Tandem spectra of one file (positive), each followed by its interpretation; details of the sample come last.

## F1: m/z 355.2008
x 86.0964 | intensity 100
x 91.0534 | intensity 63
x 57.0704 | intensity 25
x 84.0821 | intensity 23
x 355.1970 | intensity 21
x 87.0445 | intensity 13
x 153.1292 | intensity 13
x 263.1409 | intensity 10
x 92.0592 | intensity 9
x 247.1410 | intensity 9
By mass alone: 87.0445 C4H7O2+, 86.0964 C5H12N+, 57.0704 C4H9+. Formula: undetermined. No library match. Elutes at 16.6 min.

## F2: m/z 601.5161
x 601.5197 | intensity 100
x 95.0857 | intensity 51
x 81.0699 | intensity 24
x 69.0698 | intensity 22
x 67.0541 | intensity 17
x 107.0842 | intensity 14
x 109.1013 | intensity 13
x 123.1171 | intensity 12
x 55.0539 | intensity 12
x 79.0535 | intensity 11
Likely formula C39H70O5 ([M+H-H2O]+, ion C39H69O4+). Class: Glycerolipids. Confidence 0.88. Elutes at 16.7 min.
Peak formulas, by exact mass: 601.5197: precursor; 123.1171: C9H15+; 109.1013: C8H13+; 107.0842: C8H11+; 95.0857: C7H11+; 81.0699: C6H9+; 79.0535: C6H7+; 69.0698: C5H9+; 67.0541: C5H7+; 55.0539: C4H7+

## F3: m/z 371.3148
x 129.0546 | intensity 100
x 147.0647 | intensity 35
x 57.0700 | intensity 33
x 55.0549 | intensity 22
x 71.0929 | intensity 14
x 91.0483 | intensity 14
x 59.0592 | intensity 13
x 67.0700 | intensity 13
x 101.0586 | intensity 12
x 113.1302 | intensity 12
By mass alone: 59.0592 C2H7N2+, 57.0700 C4H9+, 55.0549 C4H7+. Formula: undetermined. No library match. Elutes at 16.7 min.

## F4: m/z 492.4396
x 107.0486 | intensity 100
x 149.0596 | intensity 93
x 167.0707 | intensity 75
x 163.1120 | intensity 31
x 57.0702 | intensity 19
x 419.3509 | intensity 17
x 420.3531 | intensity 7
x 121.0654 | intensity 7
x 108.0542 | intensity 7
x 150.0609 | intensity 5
[M+NH4]+ of C31H54O3; a weak lead is octadecyl 3-(3-tert-butyl-4-hydroxyphenyl)propanoate, CCCCCCCCCCCCCCCCCCOC(=O)CCc1ccc(O)c(C(C)(C)C)c1 or something close to it. Class: Fatty Acyls. Confidence 0.68. Elutes at 17.0 min.
Peak formulas, by exact mass: 419.3509: C27H47O3+; 167.0707: C9H11O3+; 163.1120: C11H15O+; 149.0596: C9H9O2+; 121.0654: C8H9O+; 107.0486: C7H7O+; 57.0702: C4H9+
Candidates for C31H54O3 [M+NH4]+, with the chance of each: octadecyl 3-(3-tert-butyl-4-hydroxyphenyl)propanoate, CCCCCCCCCCCCCCCCCCOC(=O)CCc1ccc(O)c(C(C)(C)C)c1 68%; tetradecyl 3-(3,5-ditert-butyl-4-hydroxyphenyl)propanoate, CCCCCCCCCCCCCCOC(=O)CCc1cc(C(C)(C)C)c(O)c(C(C)(C)C)c1 4%; other 28%

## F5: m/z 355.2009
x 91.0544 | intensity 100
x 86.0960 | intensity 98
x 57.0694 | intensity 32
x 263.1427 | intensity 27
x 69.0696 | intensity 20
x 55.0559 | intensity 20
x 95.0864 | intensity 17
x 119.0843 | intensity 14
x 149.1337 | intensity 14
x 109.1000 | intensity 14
Best ion formula, uncertain: C21H27N2O3+. Confidence 0.82. Elutes at 15.9 min.
Peak formulas, by exact mass: 263.1427: C19H19O+; 119.0843: C9H11+; 109.1000: C8H13+; 95.0864: C7H11+; 91.0544: C7H7+; 86.0960: C5H12N+; 69.0696: C5H9+; 57.0694: C4H9+

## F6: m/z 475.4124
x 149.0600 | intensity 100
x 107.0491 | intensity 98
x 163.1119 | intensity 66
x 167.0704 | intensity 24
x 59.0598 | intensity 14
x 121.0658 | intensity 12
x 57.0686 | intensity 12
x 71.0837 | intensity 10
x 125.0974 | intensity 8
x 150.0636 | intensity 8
Best ion formula, uncertain: C31H55O3+. A better scan would help confirm this. Confidence 0.73. Elutes at 17.0 min.
Peak formulas, by exact mass: 167.0704: C9H11O3+; 163.1119: C11H15O+; 149.0600: C9H9O2+; 107.0491: C7H7O+
Candidates for C31H54O3 [M+H]+, with the chance of each: octadecyl 3-(3-tert-butyl-4-hydroxyphenyl)propanoate, CCCCCCCCCCCCCCCCCCOC(=O)CCc1ccc(O)c(C(C)(C)C)c1 24%; other 76%

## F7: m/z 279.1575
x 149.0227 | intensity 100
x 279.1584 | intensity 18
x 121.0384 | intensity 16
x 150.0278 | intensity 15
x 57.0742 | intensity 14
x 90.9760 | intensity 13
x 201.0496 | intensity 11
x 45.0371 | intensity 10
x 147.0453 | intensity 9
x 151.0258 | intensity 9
[M+H]+ of C16H22O4; a weak lead is Diisobutyl phthalate, CC(C)COC(=O)c1ccccc1C(=O)OCC(C)C or something close to it. Class: Benzene and substituted derivatives. Confidence 0.60. Elutes at 17.1 min.
Peak formulas, by exact mass: 279.1584: precursor; 149.0227: C8H5O3+
Candidates for C16H22O4 [M+H]+, with the chance of each: Dibutyl phthalate, CCCCOC(=O)c1ccccc1C(=O)OCCCC 30%; Diisobutyl phthalate, CC(C)COC(=O)c1ccccc1C(=O)OCC(C)C 7%; Butyl isobutyl phthalate, CCCCOC(=O)c1ccccc1C(=O)OCC(C)C 3%; other 60%

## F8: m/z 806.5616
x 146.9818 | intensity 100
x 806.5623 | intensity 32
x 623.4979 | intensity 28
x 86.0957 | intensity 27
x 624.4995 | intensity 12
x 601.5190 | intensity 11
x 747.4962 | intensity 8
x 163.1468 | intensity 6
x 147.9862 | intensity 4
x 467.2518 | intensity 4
Best ion formula, uncertain: C44H82NNaO8P+. Class: Glycerophospholipids. Confidence 0.63. Elutes at 16.4 min.
Peak formulas, by exact mass: 806.5623: precursor; 747.4962: C41H73NaO8P+; 163.1468: C12H19+; 146.9818: C2H5NaO4P+; 86.0957: C5H12N+

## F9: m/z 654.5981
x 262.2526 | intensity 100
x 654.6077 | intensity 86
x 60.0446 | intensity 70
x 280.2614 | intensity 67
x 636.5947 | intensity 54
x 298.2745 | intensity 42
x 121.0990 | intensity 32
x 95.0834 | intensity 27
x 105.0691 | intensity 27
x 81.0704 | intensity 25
By mass alone: 105.0691 C8H9+, 81.0704 C6H9+, 60.0446 C2H6NO+. Ranked ion formulas (unconfirmed): C40H80NO5+ (score 0.33, explains 70%). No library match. Elutes at 17.0 min.

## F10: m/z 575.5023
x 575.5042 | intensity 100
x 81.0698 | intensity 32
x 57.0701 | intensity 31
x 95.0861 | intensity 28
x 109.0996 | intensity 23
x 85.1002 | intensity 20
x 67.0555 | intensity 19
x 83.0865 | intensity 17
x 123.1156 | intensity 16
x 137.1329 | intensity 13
Likely formula C37H68O5 ([M+H-H2O]+, ion C37H67O4+). Class: Glycerolipids. Confidence 0.90. Elutes at 15.6 min.
Peak formulas, by exact mass: 575.5042: precursor; 137.1329: C10H17+; 123.1156: C9H15+; 95.0861: C7H11+; 85.1002: C6H13+; 83.0865: C6H11+; 81.0698: C6H9+; 57.0701: C4H9+

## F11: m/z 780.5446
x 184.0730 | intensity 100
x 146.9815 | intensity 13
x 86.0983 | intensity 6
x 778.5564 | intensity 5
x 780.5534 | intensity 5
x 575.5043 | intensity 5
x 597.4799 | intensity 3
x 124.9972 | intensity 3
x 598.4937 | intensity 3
Best ion formula, uncertain: C42H80NNaO8P+. Another ion of the same compound would help confirm this. Confidence 0.74. Elutes at 16.4 min.
Peak formulas, by exact mass: 780.5534: precursor; 146.9815: C2H5NaO4P+

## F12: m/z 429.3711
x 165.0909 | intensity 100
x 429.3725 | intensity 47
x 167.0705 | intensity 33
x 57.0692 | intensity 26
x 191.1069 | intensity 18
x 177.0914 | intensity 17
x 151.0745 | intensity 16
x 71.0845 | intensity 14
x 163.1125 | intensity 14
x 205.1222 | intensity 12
Best ion formula, uncertain: C29H49O2+. Confidence 0.87. Elutes at 15.5 min.
Peak formulas, by exact mass: 429.3725: precursor; 205.1222: C13H17O2+; 191.1069: C12H15O2+; 177.0914: C11H13O2+; 165.0909: C10H13O2+; 163.1125: C11H15O+; 151.0745: C9H11O2+; 71.0845: C5H11+; 57.0692: C4H9+
Candidates, with the chance of each: C=C(C)CCCC(C)CCCC(C)CCCC1(C)CCc2c(C)c(O)c(C)c(C)c2O1 as [M+H]+ 13%; Cc1c(O)c(C)c2c(c1CO)OC(C)(CCCC(C)CCCC(C)CCCC(C)C)CC2 as [M+H-H2O]+ 7%; Tocopherylquinone, CC1=C(C)C(=O)C(CCC(C)(O)CCCC(C)CCCC(C)CCCC(C)C)=C(C)C1=O as [M+H-H2O]+ 4%; Cc1c(C)c2c(c(C)c1O)CCC(C)(CCCC(C)CCCC(C)CCCC(C)(C)O)O2 as [M+H-H2O]+ 3%; other 73%

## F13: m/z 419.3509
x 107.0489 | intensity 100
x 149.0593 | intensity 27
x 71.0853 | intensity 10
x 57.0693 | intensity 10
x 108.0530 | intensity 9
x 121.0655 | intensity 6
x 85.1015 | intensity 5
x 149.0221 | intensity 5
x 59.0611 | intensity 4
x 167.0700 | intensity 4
Likely formula C27H46O3 ([M+H]+, ion C27H47O3+). Class: Fatty Acyls. Confidence 0.97. Elutes at 17.0 min.
Peak formulas, by exact mass: 149.0593: C9H9O2+; 121.0655: C8H9O+; 107.0489: C7H7O+; 85.1015: C6H13+; 71.0853: C5H11+; 57.0693: C4H9+
Candidates for C27H46O3 [M+H]+, with the chance of each: octadecyl 3-(4-hydroxyphenyl)propanoate, CCCCCCCCCCCCCCCCCCOC(=O)CCc1ccc(O)cc1 29%; other 71%

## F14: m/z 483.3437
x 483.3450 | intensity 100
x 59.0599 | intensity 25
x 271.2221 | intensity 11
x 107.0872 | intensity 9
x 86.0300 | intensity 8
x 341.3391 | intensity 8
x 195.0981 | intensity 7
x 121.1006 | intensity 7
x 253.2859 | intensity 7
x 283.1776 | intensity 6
Composition C29H48NaO4+; not identified further. Another ion of the same compound would help confirm this. Elutes at 16.1 min.

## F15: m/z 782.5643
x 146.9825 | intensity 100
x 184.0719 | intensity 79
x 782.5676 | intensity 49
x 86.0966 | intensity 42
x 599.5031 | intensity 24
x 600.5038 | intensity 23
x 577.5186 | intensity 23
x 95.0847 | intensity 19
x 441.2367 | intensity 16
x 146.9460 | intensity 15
Likely formula C42H82NO8P ([M+Na]+, ion C42H82NNaO8P+). Class: Glycerophospholipids. Confidence 0.75. Elutes at 16.8 min.
Peak formulas, by exact mass: 782.5676: precursor; 441.2367: C21H39NaO6P+; 146.9825: C2H5NaO4P+; 146.9460: CHNaO5P+; 95.0847: C7H11+; 86.0966: C5H12N+

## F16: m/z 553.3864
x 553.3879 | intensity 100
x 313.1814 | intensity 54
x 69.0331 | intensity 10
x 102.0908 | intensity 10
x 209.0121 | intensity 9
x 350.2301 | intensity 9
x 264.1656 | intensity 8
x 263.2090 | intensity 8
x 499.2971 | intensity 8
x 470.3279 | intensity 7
Composition C30H58NaO5S+; not identified further. Another ion of the same compound would help confirm this. Elutes at 15.7 min.

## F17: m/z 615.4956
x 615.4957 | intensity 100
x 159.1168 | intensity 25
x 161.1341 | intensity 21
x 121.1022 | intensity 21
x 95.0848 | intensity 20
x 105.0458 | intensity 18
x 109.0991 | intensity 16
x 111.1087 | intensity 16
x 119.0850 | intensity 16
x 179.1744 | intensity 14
Best ion formula, uncertain: C39H67O5+. Elutes at 15.7 min.

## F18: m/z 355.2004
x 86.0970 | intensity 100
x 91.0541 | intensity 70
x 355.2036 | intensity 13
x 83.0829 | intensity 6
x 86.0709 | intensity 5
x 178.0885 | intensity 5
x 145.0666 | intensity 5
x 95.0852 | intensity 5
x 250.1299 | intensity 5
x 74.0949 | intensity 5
Composition C21H27N2O3+; not identified further. A better scan would help confirm this. Confidence 0.93. Elutes at 17.1 min.
Peak formulas, by exact mass: 355.2036: precursor; 95.0852: C7H11+; 91.0541: C7H7+; 86.0970: C5H12N+

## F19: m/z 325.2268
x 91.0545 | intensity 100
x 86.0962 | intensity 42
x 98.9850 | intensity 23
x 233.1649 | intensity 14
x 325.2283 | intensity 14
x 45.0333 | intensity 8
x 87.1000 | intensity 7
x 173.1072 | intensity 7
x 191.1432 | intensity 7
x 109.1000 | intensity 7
Likely Denatonium, CC[N+](CC)(CC(=O)Nc1c(C)cccc1C)Cc1ccccc1 (C21H29N2O, [M]+). Class: Carboxylic acids and derivatives. Confidence 0.86. Elutes at 15.7 min.
Peak formulas, by exact mass: 325.2283: precursor; 233.1649: C14H21N2O+; 191.1432: C13H19O+; 173.1072: C11H13N2+; 109.1000: C8H13+; 91.0545: C7H7+ benzyl/tropylium; 86.0962: C5H12N+; 45.0333: C2H5O+
Candidates for C21H29N2O [M]+, with the chance of each: Denatonium, CC[N+](CC)(CC(=O)Nc1c(C)cccc1C)Cc1ccccc1 86%; other 14%

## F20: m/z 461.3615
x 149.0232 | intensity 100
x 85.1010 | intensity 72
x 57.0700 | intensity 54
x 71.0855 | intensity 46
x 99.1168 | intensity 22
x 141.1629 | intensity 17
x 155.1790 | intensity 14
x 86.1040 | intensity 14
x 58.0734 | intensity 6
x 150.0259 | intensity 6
[M+H]+ of C29H48O4; a weak lead is CC(C)CCCCCCCCOC(=O)c1ccccc1C(=O)OCCCCCCCC(C)C or something close to it. Class: Benzene and substituted derivatives. Confidence 0.51. Elutes at 16.0 min.
Peak formulas, by exact mass: 155.1790: C11H23+; 149.0232: C8H5O3+; 141.1629: C10H21+; 99.1168: C7H15+; 85.1010: C6H13+; 71.0855: C5H11+; 57.0700: C4H9+
Candidates for C29H48O4 [M+H]+, with the chance of each: CC(C)CCCCCCCCOC(=O)c1ccccc1C(=O)OCCCCCCCC(C)C 16%; 1-O-decyl 2-O-undecyl benzene-1,2-dicarboxylate, CCCCCCCCCCCOC(=O)c1ccccc1C(=O)OCCCCCCCCCC 8%; CC(C)CCCCCCCCCCOC(=O)c1ccccc1C(=O)OCCCCCC(C)C 5%; 1-O-decyl 2-O-(9-methyldecyl) benzene-1,2-dicarboxylate, CCCCCCCCCCOC(=O)c1ccccc1C(=O)OCCCCCCCCC(C)C 4%; 2-O-(8-methylnonyl) 1-O-undecyl benzene-1,2-dicarboxylate, CCCCCCCCCCCOC(=O)c1ccccc1C(=O)OCCCCCCCC(C)C 3%; other 64%

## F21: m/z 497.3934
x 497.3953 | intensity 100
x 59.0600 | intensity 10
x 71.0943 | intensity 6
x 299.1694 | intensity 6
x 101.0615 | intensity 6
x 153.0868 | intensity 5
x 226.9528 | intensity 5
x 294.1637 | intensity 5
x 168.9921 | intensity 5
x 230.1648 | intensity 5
Composition C31H54NaO3+; not identified further. Another ion of the same compound would help confirm this. Elutes at 17.0 min.

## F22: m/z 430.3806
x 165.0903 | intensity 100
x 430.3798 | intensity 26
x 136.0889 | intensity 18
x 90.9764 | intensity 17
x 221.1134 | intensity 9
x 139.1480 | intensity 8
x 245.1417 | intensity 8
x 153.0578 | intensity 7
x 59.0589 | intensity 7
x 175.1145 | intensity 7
By mass alone: 139.1480 C10H19+. Formula: undetermined. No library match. Elutes at 16.8 min.

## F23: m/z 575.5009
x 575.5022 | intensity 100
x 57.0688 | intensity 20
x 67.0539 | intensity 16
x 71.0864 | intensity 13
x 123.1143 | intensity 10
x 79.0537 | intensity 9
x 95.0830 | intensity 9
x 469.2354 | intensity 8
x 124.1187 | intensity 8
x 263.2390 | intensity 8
Composition C37H67O4+; not identified further. Elutes at 17.7 min.

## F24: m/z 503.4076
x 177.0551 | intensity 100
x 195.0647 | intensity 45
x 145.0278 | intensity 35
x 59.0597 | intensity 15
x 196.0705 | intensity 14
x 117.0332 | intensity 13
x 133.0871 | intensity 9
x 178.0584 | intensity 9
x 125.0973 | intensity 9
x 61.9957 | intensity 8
Best ion formula, uncertain: C32H55O4+. A better scan would help confirm this. Confidence 0.69. Elutes at 17.6 min.
Peak formulas, by exact mass: 195.0647: C10H11O4+; 177.0551: C10H9O3+; 145.0278: C9H5O2+; 117.0332: C8H5O+

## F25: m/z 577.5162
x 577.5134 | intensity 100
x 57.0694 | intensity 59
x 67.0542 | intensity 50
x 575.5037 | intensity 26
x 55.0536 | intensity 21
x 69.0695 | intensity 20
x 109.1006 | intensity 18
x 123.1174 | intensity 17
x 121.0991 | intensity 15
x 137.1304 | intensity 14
Composition C37H69O4+; not identified further. Elutes at 17.0 min.

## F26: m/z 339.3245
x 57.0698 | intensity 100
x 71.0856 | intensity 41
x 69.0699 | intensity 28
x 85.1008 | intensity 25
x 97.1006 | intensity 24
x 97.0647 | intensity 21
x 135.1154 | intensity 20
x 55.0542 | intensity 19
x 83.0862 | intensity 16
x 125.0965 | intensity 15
[M+H-H2O]+ of C22H44O3; a weak lead is 8-hydroxydocosanoic acid, CCCCCCCCCCCCCCC(O)CCCCCCC(=O)O or something close to it. Class: Fatty Acyls. Confidence 0.51. Elutes at 16.5 min.
Peak formulas, by exact mass: 125.0965: C8H13O+; 97.1006: C7H13+; 97.0647: C6H9O+; 85.1008: C6H13+; 83.0862: C6H11+; 71.0856: C5H11+; 69.0699: C5H9+; 57.0698: C4H9+; 55.0542: C4H7+

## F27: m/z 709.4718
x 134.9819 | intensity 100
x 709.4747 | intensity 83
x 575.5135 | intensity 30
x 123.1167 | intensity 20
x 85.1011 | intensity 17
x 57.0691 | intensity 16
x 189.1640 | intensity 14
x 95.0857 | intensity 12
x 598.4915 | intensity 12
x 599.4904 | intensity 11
[M+Na]+ of C38H71O8P; a weak lead is CCCCCC=CCC=CCCCCCCCC(=O)OC(COC(=O)CCCCCCCCCCCCCCC)COP(=O)(O)OC or something close to it. A better scan would help confirm this. Confidence 0.69. Elutes at 16.7 min.
Peak formulas, by exact mass: 709.4747: precursor; 598.4915: C37H67NaO4+•; 189.1640: C14H21+; 134.9819: CH5NaO4P+; 123.1167: C9H15+; 95.0857: C7H11+; 85.1011: C6H13+; 57.0691: C4H9+
Candidates for C38H71O8P [M+Na]+, with the chance of each: CCCCCC=CCC=CCCCCCCCC(=O)OC(COC(=O)CCCCCCCCCCCCCCC)COP(=O)(O)OC 6%; CCCCCC=CCC=CCCCCCCCCCC(=O)OC(COC(=O)CCCCCCCCCCCCC)COP(=O)(O)OC 5%; CCCCCCC=CCC=CCCCCCCCC(=O)OC(COC(=O)CCCCCCCCCCCCCC)COP(=O)(O)OC 5%; CCCCCC=CCC=CCCCCCCCCCCCC(=O)OC(COC(=O)CCCCCCCCCCC)COP(=O)(O)OC 4%; CCCCCCC=CCC=CCCCCCCCCCC(=O)OC(COC(=O)CCCCCCCCCCCC)COP(=O)(O)OC 3%; other 77%

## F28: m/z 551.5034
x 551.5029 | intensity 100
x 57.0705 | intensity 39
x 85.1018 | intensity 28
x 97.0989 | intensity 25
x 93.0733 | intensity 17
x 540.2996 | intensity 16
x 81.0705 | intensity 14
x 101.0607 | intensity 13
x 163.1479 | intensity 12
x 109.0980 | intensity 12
Best ion formula, uncertain: C35H67O4+. Elutes at 16.0 min.

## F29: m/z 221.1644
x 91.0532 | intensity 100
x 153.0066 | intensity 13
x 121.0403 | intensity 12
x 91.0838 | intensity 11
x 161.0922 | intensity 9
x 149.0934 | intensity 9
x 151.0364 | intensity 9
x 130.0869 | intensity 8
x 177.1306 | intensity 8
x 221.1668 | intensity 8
Composition C13H21N2O+; not identified further. A better scan would help confirm this. Confidence 0.97. Elutes at 17.1 min.
Peak formulas, by exact mass: 221.1668: precursor; 121.0403: C6H5N2O+; 91.0532: C7H7+

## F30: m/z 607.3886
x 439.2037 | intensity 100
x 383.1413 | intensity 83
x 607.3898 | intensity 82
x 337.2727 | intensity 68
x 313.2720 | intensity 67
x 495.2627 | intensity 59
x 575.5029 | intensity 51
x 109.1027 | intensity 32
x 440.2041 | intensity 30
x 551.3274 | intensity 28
Likely formula C38H55O4P ([M+H]+, ion C38H56O4P+). Elutes at 17.7 min.

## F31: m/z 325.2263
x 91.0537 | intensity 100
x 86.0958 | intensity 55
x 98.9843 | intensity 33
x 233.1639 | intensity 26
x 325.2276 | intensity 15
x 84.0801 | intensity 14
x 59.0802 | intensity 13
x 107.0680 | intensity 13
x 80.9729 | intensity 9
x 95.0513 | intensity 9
Likely Denatonium, CC[N+](CC)(CC(=O)Nc1c(C)cccc1C)Cc1ccccc1 (C21H29N2O, [M]+). Class: Carboxylic acids and derivatives. Confidence 0.85. Elutes at 17.6 min.
Peak formulas, by exact mass: 325.2276: precursor; 233.1639: C14H21N2O+; 91.0537: C7H7+ benzyl/tropylium; 86.0958: C5H12N+; 84.0801: C5H10N+
Candidates for C21H29N2O [M]+, with the chance of each: Denatonium, CC[N+](CC)(CC(=O)Nc1c(C)cccc1C)Cc1ccccc1 85%; other 15%

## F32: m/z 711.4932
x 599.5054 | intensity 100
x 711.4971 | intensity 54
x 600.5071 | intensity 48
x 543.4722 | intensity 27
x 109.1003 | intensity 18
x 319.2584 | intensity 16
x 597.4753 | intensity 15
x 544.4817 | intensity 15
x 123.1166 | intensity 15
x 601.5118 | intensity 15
Likely formula C40H71O8P ([M+H]+, ion C40H72O8P+). Class: Glycerophospholipids. Confidence 0.75. Elutes at 16.3 min.
Peak formulas, by exact mass: 711.4971: precursor; 599.5054: C39H67O4+; 544.4817: C36H64O3+•; 123.1166: C9H15+; 109.1003: C8H13+
Candidates for C40H71O8P [M+H]+, with the chance of each: CCC=CCC=CCC=CCCCCCCCC(=O)OC(COC(=O)CCCCCCCC=CCCCCCCCC)COP(=O)(O)OC 14%; CCCCCC=CCC=CCCCCCCCC(=O)OCC(COP(=O)(O)OC)OC(=O)CCCCCCCC=CCC=CCCCCC 14%; CCC=CCC=CCC=CCCCCCC(=O)OC(COC(=O)CCCCCCCCCC=CCCCCCCCC)COP(=O)(O)OC 6%; CCCCC=CCCCCCCCC(=O)OCC(COP(=O)(O)OC)OC(=O)CCCCCCCCC=CCC=CCC=CCCCCC 6%; CCC=CCC=CCC=CCCCCCCCCCC(=O)OC(COC(=O)CCCCCCCC=CCCCCCC)COP(=O)(O)OC 6%; other 54%

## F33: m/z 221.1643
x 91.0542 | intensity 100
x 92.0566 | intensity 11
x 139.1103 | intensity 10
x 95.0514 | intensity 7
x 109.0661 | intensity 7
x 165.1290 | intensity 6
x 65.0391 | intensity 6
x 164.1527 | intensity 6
Likely formula C13H20N2O ([M+H]+, ion C13H21N2O+). Confidence 0.74. Elutes at 16.2 min.
Peak formulas, by exact mass: 91.0542: C7H7+; 65.0391: C5H5+

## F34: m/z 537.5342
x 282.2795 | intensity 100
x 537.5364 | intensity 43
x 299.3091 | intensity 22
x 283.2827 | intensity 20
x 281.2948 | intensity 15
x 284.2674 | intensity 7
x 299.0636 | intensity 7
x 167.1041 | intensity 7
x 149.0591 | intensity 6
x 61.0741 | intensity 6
[M+H]+ of C34H68N2O2; a weak lead is N-[2-(hexadecanoylamino)ethyl]hexadecanamide, CCCCCCCCCCCCCCCC(=O)NCCNC(=O)CCCCCCCCCCCCCCC or something close to it. Class: Fatty Acyls. A better scan would help confirm this. Confidence 0.59. Elutes at 17.2 min.
Peak formulas, by exact mass: 537.5364: precursor; 282.2795: C18H36NO+; 281.2948: C18H37N2+
Candidates for C34H68N2O2 [M+H]+, with the chance of each: N-[2-(hexadecanoylamino)ethyl]hexadecanamide, CCCCCCCCCCCCCCCC(=O)NCCNC(=O)CCCCCCCCCCCCCCC 59%; other 41%

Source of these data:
Organism: Nepenthes x ventrata
Acquired on: Bruker Daltonics maXis series
Preparation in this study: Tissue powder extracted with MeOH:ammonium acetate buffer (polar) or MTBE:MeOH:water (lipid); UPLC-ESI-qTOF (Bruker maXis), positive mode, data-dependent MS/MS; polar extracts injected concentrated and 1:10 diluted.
Extract: non-polar (MTBE)
Treatment: untreated (no prey)
Material: pitcher tissue
Method: diluted 1:10 injection, positive mode
Time: 0 h
Study: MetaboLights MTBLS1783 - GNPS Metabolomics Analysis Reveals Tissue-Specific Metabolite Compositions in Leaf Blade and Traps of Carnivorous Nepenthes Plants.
